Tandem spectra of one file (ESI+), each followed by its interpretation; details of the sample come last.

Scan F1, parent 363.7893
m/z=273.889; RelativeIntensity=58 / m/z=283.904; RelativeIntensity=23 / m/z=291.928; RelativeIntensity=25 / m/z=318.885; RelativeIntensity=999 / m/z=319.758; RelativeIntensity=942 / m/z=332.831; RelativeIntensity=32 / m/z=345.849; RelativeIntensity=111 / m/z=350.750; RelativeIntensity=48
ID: Reads as inorganic or metal-containing ion. RT 106.0 min. CE 35.

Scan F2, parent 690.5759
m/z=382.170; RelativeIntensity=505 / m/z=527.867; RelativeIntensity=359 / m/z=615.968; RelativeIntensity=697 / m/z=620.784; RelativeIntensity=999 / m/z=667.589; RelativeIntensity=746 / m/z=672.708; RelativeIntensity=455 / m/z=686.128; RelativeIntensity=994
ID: Reads as inorganic or metal-containing ion. RT 106.1 min. CE 35.

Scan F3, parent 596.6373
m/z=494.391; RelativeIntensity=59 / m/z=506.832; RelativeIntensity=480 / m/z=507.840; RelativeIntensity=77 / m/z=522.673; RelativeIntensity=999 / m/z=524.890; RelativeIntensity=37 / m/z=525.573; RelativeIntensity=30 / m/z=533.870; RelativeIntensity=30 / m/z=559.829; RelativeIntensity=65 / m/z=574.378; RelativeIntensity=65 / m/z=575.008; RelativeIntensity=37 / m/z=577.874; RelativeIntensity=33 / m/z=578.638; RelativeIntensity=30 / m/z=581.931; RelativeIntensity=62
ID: Reads as inorganic or metal-containing ion. RT 106.1 min. CE 35.

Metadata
Listed for the study as a whole: Petroselinum crispum, blank sample
Instrument: LTQ-FT (Thermo Fisher Scientific)
Sample: tissue: root; organism: Petroselinum crispum; cultivar: Paramount
Dataset: LC-MS analysis of parsley
Repository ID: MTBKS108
